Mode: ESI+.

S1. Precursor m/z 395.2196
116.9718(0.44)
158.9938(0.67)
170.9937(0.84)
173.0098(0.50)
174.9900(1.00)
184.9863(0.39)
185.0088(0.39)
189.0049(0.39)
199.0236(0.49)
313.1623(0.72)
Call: Reads as metal adduct ion. This scan alone may not settle the call. (p = 0.57). Retention 685 s.

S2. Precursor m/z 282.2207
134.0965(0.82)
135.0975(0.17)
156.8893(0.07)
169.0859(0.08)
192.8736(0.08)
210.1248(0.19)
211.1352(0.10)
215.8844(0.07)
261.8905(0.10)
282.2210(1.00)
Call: Ion C20H28N+, likely [M+H]+ of C20H27N; structure open. (p = 0.78). Retention 687 s.
Fragment ions: 282.2210 = C20H28N+ precursor; 134.0965 = C9H12N+
Structure candidates for C20H27N [M+H]+, most likely first: 31% DBDPA, CC(C)(C)c1ccc(Nc2ccc(C(C)(C)C)cc2)cc1; 29% N-phenyl-4-(2,4,4-trimethylpentan-2-yl)aniline, CC(C)(C)CC(C)(C)c1ccc(Nc2ccccc2)cc1; 40% something else

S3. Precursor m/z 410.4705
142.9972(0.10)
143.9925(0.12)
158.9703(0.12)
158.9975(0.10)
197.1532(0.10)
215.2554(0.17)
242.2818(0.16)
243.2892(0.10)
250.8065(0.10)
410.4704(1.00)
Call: Best ion formula, uncertain: C28H60N+. Retention 739 s.

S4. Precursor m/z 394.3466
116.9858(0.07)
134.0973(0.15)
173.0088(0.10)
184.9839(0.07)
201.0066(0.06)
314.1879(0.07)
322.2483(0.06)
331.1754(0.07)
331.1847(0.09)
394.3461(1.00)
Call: Best ion formula, uncertain: C28H44N+. This scan alone may not settle the call. Retention 758 s.

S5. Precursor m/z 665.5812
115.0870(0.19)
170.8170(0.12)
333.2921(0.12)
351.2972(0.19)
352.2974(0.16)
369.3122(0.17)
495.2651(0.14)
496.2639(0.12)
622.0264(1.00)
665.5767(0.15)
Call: Best ion formula, uncertain: C40H77N2O5+. The call may need more than this one scan. Much of the strong signal is not assigned to this ion. Retention 785 s.

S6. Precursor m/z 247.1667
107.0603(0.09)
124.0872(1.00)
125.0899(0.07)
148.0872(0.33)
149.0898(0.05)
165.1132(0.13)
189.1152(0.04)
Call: Best ion formula, uncertain: C12H19N6+. (p = 0.74). Retention 976 s.
Fragment ions: 165.1132 = C8H13N4+ (loss of C4H6N2); 148.0872 = C8H10N3+ (loss of C4H9N3); 124.0872 = C6H10N3+; 107.0603 = C6H7N2+

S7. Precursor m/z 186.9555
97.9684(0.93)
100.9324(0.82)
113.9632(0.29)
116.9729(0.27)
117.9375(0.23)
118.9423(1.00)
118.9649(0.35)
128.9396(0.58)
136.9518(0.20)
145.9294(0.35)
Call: Reads as inorganic or metal-containing ion. (p = 0.80). Retention 997 s.

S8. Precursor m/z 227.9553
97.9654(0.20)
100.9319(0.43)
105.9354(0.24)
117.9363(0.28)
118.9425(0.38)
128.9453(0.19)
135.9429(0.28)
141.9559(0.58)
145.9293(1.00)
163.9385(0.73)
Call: Neutral losses: CH2O2 + H2O to 163.9385, C3H2O3 to 141.9559. Formula: undetermined. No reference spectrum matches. Retention 1012 s.

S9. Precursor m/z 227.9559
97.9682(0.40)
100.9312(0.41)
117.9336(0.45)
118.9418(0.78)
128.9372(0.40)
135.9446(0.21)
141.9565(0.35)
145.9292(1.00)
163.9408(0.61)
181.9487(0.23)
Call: Neutral losses: CH2O2 + H2O to 163.9408, C3H2O3 to 141.9565. Formula: undetermined. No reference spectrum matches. Retention 1016 s.

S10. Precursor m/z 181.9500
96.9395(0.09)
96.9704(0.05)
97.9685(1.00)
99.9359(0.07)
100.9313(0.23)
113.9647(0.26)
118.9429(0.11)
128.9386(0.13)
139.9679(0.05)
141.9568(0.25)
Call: Reads as inorganic or metal-containing ion. (p = 0.80). Retention 1020 s.

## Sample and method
Instrument: maXis
Method: aqueous extract, maXis
Run type: blank
Project: Human dataset
